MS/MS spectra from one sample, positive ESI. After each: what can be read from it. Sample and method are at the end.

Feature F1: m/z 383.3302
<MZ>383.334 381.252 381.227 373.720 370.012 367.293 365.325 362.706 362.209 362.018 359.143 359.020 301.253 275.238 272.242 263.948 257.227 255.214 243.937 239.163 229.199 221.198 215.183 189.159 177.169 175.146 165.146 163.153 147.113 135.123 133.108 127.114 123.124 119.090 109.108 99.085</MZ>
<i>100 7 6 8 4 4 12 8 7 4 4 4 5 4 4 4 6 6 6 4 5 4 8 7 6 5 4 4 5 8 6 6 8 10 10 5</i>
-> The ion is C27H43O+. A better scan would help confirm this. Elutes at 318 s.

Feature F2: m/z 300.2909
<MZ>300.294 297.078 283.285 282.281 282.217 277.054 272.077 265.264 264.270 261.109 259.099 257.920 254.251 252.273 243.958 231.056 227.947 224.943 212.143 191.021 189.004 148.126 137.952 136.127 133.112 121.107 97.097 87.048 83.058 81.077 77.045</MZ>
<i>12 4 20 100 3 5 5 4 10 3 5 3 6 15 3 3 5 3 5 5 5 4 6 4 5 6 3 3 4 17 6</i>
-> Likely formula C18H37NO2 ([M+H]+, ion C18H38NO2+). Elutes at 323 s.
Peaks:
- 282.281 C18H36NO+ (loss of H2O)
- 264.270 C18H34N+ (loss of 2 H2O)

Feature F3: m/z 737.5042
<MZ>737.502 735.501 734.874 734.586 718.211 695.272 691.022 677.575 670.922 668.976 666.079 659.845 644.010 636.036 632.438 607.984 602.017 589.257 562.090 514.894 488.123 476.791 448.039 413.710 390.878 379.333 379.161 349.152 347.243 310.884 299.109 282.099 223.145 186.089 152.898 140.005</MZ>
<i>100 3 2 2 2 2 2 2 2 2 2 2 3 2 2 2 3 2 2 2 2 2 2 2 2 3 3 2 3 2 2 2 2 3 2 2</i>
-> Tentative composition C36H74NaO13+. This ion alone may not settle the call. Elutes at 326 s.

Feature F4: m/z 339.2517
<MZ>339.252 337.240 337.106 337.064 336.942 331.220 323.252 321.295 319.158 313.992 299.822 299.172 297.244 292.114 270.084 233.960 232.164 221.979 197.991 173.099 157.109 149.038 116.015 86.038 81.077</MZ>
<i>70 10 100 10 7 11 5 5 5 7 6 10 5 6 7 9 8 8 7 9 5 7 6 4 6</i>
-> Tentative composition C18H36NaO4+. A better scan would help confirm this. Some main peaks are unassigned, so the spectrum may be mixed. Elutes at 328 s.

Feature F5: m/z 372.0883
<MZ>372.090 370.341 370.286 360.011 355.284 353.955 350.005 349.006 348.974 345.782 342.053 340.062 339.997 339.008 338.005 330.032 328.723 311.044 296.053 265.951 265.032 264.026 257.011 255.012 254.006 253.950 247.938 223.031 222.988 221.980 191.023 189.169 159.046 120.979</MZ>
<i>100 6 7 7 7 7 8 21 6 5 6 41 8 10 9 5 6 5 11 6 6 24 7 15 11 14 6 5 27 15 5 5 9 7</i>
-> Formula candidates: C17H17F3NO3S+ (score 0.16, explains 56%). Precursor loses CH4O to 340.062. Elutes at 328 s.

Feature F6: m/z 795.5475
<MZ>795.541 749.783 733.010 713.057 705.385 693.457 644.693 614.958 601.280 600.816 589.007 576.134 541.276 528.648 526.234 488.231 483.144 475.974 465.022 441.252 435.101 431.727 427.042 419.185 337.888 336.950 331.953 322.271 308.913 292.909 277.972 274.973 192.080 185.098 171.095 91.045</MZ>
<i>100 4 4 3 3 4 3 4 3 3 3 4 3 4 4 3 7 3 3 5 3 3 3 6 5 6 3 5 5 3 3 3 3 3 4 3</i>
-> Tentative composition C39H80NaO14+. This ion alone may not settle the call. Elutes at 341 s.

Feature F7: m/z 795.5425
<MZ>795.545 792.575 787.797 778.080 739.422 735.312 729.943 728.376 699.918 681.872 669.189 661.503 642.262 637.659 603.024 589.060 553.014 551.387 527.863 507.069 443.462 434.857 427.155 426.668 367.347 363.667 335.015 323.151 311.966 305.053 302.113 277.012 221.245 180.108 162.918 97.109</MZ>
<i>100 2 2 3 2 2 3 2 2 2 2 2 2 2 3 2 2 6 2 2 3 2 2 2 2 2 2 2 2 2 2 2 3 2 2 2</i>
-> Tentative composition C39H80NaO14+. This ion alone may not settle the call. Elutes at 342 s.

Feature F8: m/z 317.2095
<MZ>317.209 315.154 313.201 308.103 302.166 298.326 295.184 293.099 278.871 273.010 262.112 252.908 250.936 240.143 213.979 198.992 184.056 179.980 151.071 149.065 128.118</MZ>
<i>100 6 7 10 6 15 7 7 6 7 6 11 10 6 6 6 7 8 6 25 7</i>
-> Tentative composition C20H29O3+. A better scan would help confirm this. Elutes at 354 s.

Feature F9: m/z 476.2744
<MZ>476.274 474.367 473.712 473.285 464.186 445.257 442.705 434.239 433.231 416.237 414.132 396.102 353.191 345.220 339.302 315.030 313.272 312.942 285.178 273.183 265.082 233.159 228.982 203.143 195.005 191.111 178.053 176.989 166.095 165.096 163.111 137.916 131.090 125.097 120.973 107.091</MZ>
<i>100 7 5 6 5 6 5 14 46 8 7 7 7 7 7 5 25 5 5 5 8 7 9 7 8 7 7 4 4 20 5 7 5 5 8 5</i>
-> Tentative composition C21H44NNaO7P+. Class: Glycerophospholipids. Elutes at 354 s.
Peaks:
- 476.274 C21H44NNaO7P+ precursor
- 433.231 C19H39NaO7P+ (loss of C2H5N)
- 345.220 C18H34O4P+
- 313.272 C19H37O3+
- 203.143 C14H19O+
- 163.111 C11H15O+
- 125.097 C8H13O+

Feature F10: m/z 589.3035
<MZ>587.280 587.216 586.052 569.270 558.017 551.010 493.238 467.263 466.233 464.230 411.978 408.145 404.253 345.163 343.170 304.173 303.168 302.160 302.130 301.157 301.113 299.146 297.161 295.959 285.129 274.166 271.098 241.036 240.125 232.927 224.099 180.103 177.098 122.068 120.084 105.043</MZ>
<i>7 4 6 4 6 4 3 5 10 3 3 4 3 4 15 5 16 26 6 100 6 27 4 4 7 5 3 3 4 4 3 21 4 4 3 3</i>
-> Tentative composition C33H41N4O6+. Class: Tetrapyrroles and derivatives. Elutes at 356 s.
Chance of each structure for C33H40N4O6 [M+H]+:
- 0.38 CCC1=C(C)C(=Cc2[nH]c(Cc3[nH]c(C=C4NC(=O)C(C)=C4CC)c(C)c3CCC(=O)O)c(CCC(=O)O)c2C)NC1=O
- 0.62 none of these
Peaks:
- 467.263 C26H35N4O4+
- 466.233 C26H32N3O5+
- 408.145 C23H22NO6+
- 343.170 C24H23O2+
- 302.130 C19H16N3O+
- 301.113 C11H17N4O6+
- 285.129 C21H17O+
- 274.166 C13H24NO5+
- 180.103 C10H14NO2+

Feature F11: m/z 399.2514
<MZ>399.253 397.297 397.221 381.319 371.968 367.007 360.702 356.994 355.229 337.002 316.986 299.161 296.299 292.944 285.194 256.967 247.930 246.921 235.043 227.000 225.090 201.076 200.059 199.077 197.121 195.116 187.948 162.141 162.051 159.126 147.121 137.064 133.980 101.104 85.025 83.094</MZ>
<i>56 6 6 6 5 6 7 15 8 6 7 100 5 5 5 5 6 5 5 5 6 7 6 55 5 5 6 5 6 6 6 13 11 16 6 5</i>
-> Likely formula C18H39O7P ([M+H]+, ion C18H40O7P+). Elutes at 357 s.

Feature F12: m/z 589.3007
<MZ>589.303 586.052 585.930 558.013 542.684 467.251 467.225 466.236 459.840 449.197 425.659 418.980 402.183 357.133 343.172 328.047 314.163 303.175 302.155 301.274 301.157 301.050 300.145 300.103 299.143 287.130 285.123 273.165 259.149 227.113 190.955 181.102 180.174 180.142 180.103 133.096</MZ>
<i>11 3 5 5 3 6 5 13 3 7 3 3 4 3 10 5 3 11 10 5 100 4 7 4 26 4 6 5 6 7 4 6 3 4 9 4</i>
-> Tentative composition C33H41N4O6+. A better scan would help confirm this. Elutes at 357 s.
Chance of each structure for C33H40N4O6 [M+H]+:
- 0.20 C=CC1=C(C)C(CC2=NC(=Cc3[nH]c(CC4NC(=O)C(C)=C4CC)c(C)c3CCC(=O)O)C(CCC(=O)O)=C2C)NC1=O
- 0.80 none of these
Peaks:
- 589.303 C33H41N4O6+ precursor
- 467.251 C27H35N2O5+
- 449.197 C27H29O6+
- 402.183 C24H24N3O3+
- 343.172 C24H23O2+
- 303.175 C22H23O+
- 302.155 C21H20NO+
- 299.143 C22H19O+
- 285.123 C16H17N2O3+
- 273.165 C21H21+
- 259.149 C20H19+
- 227.113 C9H15N4O3+
- 181.102 C14H13+
- 180.103 C10H14NO2+
- 133.096 C5H13N2O2+

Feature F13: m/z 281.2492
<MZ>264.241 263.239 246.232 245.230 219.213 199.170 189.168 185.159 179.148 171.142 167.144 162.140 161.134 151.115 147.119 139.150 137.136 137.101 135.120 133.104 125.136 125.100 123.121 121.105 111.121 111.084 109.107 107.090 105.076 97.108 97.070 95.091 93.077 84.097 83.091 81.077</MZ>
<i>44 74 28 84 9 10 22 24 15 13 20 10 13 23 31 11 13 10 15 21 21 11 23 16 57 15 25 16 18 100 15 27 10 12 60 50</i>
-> The ion is C18H33O2+. Some main peaks are unassigned, so the spectrum may be mixed. Elutes at 358 s.

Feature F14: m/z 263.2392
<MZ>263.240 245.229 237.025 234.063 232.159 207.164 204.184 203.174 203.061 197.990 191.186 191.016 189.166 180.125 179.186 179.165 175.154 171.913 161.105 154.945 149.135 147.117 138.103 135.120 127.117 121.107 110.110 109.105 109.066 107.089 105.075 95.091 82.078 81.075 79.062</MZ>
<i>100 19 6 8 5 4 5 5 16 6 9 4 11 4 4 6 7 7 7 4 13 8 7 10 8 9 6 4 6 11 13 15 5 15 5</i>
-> Precursor loses H2O to 245.229. Fragments with one fitting formula: 147.117 C11H15+. Elutes at 358 s.

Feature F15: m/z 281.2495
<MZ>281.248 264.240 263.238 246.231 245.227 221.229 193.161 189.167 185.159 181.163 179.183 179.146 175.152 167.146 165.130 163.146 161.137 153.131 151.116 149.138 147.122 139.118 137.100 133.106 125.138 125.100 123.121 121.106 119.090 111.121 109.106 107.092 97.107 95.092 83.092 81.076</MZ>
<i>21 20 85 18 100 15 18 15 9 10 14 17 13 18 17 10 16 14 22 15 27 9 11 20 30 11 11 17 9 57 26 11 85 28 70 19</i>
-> The ion is C18H33O2+. A better scan would help confirm this. Some main peaks are unassigned, so the spectrum may be mixed. Elutes at 359 s.

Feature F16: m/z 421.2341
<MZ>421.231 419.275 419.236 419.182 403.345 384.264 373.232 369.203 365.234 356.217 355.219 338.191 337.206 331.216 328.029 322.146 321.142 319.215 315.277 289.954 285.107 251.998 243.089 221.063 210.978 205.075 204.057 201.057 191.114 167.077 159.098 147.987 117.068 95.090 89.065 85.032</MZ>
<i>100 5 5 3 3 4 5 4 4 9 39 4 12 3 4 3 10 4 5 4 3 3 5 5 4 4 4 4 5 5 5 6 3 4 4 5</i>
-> The ion is C18H39NaO7P+. A better scan would help confirm this. Elutes at 359 s.

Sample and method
Species: Homo sapiens
Instrument: impact
Sample: time: day 24; clinical group: healthy; material: feces; extract: ethanol-water (9:1); method: C18 reverse phase, ESI positive, Maxis Impact HD
Dataset: Malawi Legume Study
MassIVE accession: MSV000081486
